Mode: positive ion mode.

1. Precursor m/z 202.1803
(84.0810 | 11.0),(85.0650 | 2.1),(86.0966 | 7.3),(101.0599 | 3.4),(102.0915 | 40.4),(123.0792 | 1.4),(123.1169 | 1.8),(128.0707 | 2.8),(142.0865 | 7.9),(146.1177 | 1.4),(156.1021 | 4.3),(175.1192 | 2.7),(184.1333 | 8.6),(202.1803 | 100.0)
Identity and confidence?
[M+H]+ of C11H23NO2; best candidate, uncertain: 4-Hydroxy-1-(2-hydroxyethyl)-2,2,6,6-tetramethylpiperidine, CC1(C)CC(O)CC(C)(C)N1CCO. tR 0.6 min.
Peak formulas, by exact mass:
- m/z 202.1803 C11H24NO2+ precursor
- m/z 123.1169 C9H15+ (C2H9NO2 lost)
- m/z 102.0915 C5H12NO+
- m/z 101.0599 C5H9O2+
- m/z 86.0966 C5H12N+
- m/z 85.0650 C5H9O+
- m/z 84.0810 C5H10N+
Candidates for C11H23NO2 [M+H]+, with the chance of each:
- 4-Hydroxy-1-(2-hydroxyethyl)-2,2,6,6-tetramethylpiperidine, CC1(C)CC(O)CC(C)(C)N1CCO 0.53
- 2,2-diethyl-1-hydroxy-6,6-dimethylpiperidin-4-ol, CCC1(CC)CC(O)CC(C)(C)N1O 0.04
- 1-(2-hydroxyethyl)-2,2,5,6-tetramethylpiperidin-4-ol, CC1C(O)CC(C)(C)N(CCO)C1C 0.04
- 1-(1-hydroxyethyl)-2,2,6,6-tetramethylpiperidin-4-ol, CC(O)N1C(C)(C)CC(O)CC1(C)C 0.03
- 1-hydroxy-2,2,6-trimethyl-6-propylpiperidin-4-ol, CCCC1(C)CC(O)CC(C)(C)N1O 0.03
- none of these 0.33

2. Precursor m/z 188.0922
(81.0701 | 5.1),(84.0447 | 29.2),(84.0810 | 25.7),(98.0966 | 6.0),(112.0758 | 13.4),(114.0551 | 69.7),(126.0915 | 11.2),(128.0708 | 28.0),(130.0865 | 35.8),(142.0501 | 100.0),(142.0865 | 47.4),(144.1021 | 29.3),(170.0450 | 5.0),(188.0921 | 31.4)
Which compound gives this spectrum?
Likely formula C8H13NO4 ([M+H]+, ion C8H14NO4+). tR 0.6 min.
Peak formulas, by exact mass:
- m/z 188.0921 C8H14NO4+ precursor
- m/z 144.1021 C7H14NO2+ (CO2 lost)
- m/z 142.0865 C7H12NO2+ (CH2O2 lost)
- m/z 142.0501 C6H8NO3+ (C2H6O lost)
- m/z 130.0865 C6H12NO2+ (C2H2O2 lost)
- m/z 128.0708 C6H10NO2+ (C2H4O2 lost)
- m/z 126.0915 C7H12NO+ (CH2O3 lost)
- m/z 114.0551 C5H8NO2+ (C3H6O2 lost)
- m/z 112.0758 C6H10NO+ (C2H4O3 lost)
- m/z 98.0966 C6H12N+ (C2H2O4 lost)
- m/z 84.0810 C5H10N+
- m/z 84.0447 C4H6NO+
- m/z 81.0701 C6H9+

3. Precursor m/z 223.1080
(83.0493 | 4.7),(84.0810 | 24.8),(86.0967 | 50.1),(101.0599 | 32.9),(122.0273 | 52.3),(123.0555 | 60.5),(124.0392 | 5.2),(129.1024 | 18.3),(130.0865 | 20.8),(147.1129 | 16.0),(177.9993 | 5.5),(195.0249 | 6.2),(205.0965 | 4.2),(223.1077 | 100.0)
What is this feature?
Likely formula C11H15N2O3 ([M]+, ion C11H15N2O3+). tR 0.6 min.
Peak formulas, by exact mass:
- m/z 223.1077 C11H15N2O3+ precursor
- m/z 205.0965 C11H13N2O2+ (H2O lost)
- m/z 130.0865 C6H12NO2+ (C5H3NO lost)
- m/z 124.0392 C6H6NO2+ (C5H9NO lost)
- m/z 123.0555 C6H7N2O+
- m/z 101.0599 C5H9O2+
- m/z 86.0967 C5H12N+
- m/z 84.0810 C5H10N+
- m/z 83.0493 C5H7O+
Candidates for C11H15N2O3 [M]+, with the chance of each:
- 5-(3-carbamoylpyridin-1-ium-1-yl)pentanoic acid, NC(=O)c1ccc[n+](CCCCC(=O)O)c1 0.50
- 1-[5-(hydroxymethyl)oxolan-2-yl]pyridin-1-ium-3-carboxamide, NC(=O)c1ccc[n+](C2CCC(CO)O2)c1 0.04
- none of these 0.46

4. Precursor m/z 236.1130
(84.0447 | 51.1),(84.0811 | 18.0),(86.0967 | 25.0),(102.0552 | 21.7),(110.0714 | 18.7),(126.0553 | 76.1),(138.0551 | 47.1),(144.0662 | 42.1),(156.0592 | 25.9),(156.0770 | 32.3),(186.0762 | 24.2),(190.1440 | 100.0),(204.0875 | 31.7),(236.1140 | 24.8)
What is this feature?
Tentative composition C9H18NO6+. tR 0.6 min.
Peak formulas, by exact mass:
- m/z 236.1140 C9H18NO6+ precursor
- m/z 204.0875 C8H14NO5+ (CH4O lost)
- m/z 186.0762 C8H12NO4+ (CH6O2 lost)
- m/z 144.0662 C6H10NO3+ (C3H8O3 lost)
- m/z 138.0551 C7H8NO2+ (C2H10O4 lost)
- m/z 126.0553 C6H8NO2+
- m/z 102.0552 C4H8NO2+
- m/z 86.0967 C5H12N+
- m/z 84.0811 C5H10N+
- m/z 84.0447 C4H6NO+

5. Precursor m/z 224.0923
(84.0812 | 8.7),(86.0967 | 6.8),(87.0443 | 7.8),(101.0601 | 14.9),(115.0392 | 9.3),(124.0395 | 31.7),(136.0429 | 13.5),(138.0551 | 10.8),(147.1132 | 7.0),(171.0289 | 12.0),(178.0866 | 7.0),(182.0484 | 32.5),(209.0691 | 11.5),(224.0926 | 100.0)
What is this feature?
The ion is C11H14NO4+. tR 0.6 min.

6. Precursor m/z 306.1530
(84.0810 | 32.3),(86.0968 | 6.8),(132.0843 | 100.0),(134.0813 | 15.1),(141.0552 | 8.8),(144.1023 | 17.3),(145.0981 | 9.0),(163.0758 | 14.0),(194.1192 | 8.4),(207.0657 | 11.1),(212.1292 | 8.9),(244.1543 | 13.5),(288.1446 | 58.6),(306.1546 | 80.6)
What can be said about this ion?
Fragments with one fitting formula: 144.1023 C7H14NO2+, 134.0813 C5H12NO3+, 86.0968 C5H12N+, 84.0810 C5H10N+. Commonly read as 84.0810 (lysine or pipecolate immonium), though other structures fit. No confident formula. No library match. tR 0.6 min.

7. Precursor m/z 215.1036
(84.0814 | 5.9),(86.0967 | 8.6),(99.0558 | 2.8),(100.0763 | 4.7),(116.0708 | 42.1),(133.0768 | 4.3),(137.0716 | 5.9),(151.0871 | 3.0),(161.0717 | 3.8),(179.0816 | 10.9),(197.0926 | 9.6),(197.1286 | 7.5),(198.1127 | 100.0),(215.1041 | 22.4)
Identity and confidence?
Tentative composition C9H15N2O4+. tR 0.6 min.

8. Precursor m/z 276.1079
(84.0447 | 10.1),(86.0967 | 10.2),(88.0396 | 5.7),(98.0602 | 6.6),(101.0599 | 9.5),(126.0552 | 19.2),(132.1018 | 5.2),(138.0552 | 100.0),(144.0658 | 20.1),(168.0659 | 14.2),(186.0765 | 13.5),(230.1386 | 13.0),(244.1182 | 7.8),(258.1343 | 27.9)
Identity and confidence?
[M+H-H2O]+ of C11H19NO8; best candidate, uncertain: N-Acetylmuramic Acid, CC(=O)NC1C(O)OC(CO)C(O)C1OC(C)C(=O)O. tR 0.6 min.
Peak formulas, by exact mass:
- m/z 186.0765 C8H12NO4+ (C3H6O3 lost)
- m/z 168.0659 C8H10NO3+
- m/z 144.0658 C6H10NO3+
- m/z 138.0552 C7H8NO2+
- m/z 132.1018 C6H14NO2+
- m/z 126.0552 C6H8NO2+
- m/z 101.0599 C5H9O2+
- m/z 98.0602 C5H8NO+
- m/z 88.0396 C3H6NO2+
- m/z 86.0967 C5H12N+
- m/z 84.0447 C4H6NO+
Candidates, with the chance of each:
- N-Acetylmuramic Acid, CC(=O)NC1C(O)OC(CO)C(O)C1OC(C)C(=O)O as [M+H-H2O]+ 0.67
- CC(O)=NC1C2OCC(O2)C(O)C1OC(C)C(=O)O as [M+H]+ 0.17
- none of these 0.16

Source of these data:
Organism or sample type: Mus musculus
Mass spectrometer: Q Exactive
Preparation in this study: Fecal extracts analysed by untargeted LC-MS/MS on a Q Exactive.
Material: feces
Treatment: BSH active (BSH+)
Medium: normal chow diet
Title: BSH diet mouse fecal QE
Accession: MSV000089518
